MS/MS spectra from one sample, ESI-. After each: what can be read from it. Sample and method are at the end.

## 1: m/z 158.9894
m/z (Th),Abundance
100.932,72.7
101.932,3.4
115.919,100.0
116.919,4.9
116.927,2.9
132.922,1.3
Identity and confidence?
Likely inorganic or metal-containing ion. The spectrum may be mixed. Retention 21.2 min. Energy setting: 21.5.

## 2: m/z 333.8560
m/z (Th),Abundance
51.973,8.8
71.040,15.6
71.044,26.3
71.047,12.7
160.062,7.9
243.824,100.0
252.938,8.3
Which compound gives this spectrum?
Likely inorganic or metal-containing ion. Retention 21.2 min. Energy setting: 21.5.

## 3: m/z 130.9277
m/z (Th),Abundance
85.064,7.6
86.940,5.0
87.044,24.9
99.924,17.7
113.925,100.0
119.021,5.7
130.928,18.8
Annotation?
Likely inorganic or metal-containing ion. Retention 21.2 min. Energy setting: 21.5.

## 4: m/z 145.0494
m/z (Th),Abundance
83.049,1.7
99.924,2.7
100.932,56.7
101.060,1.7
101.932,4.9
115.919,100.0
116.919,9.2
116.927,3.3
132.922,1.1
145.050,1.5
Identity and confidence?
Likely inorganic or metal-containing ion. The spectrum may be mixed. Retention 21.2 min. Energy setting: 21.5.

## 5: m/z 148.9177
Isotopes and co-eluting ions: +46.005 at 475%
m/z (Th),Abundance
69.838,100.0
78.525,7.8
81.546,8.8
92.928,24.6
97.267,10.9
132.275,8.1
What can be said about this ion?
Likely inorganic or metal-containing ion. This scan alone may not settle the call. Retention 21.2 min. Energy setting: 21.5.

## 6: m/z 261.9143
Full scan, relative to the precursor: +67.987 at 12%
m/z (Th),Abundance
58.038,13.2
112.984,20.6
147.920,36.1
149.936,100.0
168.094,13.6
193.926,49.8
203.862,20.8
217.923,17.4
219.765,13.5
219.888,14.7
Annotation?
Likely inorganic or metal-containing ion. Retention 21.2 min. Energy setting: 21.5.

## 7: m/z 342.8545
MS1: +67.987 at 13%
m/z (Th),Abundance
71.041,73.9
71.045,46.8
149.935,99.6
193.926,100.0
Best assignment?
Likely inorganic or metal-containing ion. Retention 21.2 min. Energy setting: 21.5.

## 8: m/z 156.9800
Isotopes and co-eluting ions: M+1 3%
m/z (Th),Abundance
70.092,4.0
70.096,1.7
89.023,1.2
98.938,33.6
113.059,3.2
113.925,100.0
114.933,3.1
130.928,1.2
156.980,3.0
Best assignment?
Likely inorganic or metal-containing ion. Retention 21.2 min. Energy setting: 21.5.

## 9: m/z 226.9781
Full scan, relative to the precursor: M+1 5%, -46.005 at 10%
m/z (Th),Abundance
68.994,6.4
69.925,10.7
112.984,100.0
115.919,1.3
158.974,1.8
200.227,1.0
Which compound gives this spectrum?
Likely inorganic or metal-containing ion. This scan alone may not settle the call. Retention 21.2 min. Energy setting: 21.5.

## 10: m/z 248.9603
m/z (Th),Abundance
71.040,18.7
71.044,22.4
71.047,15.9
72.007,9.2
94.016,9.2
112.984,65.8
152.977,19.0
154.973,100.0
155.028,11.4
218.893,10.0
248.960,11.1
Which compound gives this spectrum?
Likely inorganic or metal-containing ion. Retention 21.2 min. Energy setting: 21.5.

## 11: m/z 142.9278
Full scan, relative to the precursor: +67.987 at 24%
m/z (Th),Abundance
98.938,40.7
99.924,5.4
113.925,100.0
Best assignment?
Likely inorganic or metal-containing ion. Retention 21.2 min. Energy setting: 21.5.

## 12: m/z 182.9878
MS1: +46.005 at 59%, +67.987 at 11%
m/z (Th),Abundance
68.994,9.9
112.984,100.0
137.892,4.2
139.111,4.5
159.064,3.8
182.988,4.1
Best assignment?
Likely inorganic or metal-containing ion. Retention 21.2 min. Energy setting: 21.5.

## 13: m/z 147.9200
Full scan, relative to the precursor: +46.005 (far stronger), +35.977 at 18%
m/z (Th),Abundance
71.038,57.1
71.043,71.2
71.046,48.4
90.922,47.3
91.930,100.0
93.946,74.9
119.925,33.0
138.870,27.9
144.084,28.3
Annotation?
Likely inorganic or metal-containing ion. Retention 21.2 min. Energy setting: 21.5.

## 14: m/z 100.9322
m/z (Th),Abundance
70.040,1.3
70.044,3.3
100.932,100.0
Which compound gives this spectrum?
Likely inorganic or metal-containing ion. This scan alone may not settle the call. Retention 21.2 min. Energy setting: 21.5.

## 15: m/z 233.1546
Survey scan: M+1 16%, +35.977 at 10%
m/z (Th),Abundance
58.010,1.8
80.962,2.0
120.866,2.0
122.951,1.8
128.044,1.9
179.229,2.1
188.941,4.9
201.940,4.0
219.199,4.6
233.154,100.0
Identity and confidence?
Likely inorganic or metal-containing ion. This scan alone may not settle the call. Retention 21.2 min. Energy setting: 21.5.

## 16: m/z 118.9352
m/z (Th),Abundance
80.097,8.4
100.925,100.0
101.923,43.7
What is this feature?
Likely inorganic or metal-containing ion. This scan alone may not settle the call. The spectrum may be mixed. Retention 21.2 min. Energy setting: 21.5.

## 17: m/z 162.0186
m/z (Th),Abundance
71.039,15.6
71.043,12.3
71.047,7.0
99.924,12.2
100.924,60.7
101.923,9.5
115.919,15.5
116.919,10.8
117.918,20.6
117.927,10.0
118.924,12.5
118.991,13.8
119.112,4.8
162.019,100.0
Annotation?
Likely inorganic or metal-containing ion. The spectrum may be mixed. Retention 21.2 min. Energy setting: 21.5.

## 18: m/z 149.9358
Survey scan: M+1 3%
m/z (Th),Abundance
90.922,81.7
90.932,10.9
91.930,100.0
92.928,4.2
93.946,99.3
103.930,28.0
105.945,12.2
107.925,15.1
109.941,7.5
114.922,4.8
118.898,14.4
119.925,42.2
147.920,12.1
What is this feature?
Likely inorganic or metal-containing ion. Retention 21.2 min. Energy setting: 21.5.

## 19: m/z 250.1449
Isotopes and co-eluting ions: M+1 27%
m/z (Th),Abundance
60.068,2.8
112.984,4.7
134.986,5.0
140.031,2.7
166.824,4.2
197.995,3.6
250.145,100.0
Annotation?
Likely inorganic or metal-containing ion. This scan alone may not settle the call. Retention 21.2 min. Energy setting: 21.5.

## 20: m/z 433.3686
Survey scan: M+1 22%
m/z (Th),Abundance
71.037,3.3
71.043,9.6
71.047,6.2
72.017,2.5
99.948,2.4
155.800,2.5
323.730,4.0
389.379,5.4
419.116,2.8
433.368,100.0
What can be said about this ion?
Best ion formula, uncertain: C28H49O3-. This scan alone may not settle the call. Retention 21.2 min. Energy setting: 21.5.

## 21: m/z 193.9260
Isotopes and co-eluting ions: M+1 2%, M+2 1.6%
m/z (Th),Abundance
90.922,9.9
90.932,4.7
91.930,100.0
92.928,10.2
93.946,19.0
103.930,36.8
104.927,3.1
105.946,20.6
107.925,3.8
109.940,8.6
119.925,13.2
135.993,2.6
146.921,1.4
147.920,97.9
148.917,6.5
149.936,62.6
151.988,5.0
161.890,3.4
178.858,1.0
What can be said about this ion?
Likely inorganic or metal-containing ion. Retention 21.2 min. Energy setting: 21.5.

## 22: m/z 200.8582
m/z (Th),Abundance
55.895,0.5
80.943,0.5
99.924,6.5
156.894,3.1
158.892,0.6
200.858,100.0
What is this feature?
Likely inorganic or metal-containing ion. Retention 21.2 min. Energy setting: 21.5.

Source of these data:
Species: Solanum lycopersicum
MS platform: Thermo Q Exactive Plus Orbitrap
Study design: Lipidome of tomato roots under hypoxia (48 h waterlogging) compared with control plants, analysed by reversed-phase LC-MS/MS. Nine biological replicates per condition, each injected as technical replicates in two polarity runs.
Strain: Moneymaker
Material: roots
Extract: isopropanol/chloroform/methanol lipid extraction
Method: C30 reversed phase, negative mode
Treatment: control (no waterlogging)
Project: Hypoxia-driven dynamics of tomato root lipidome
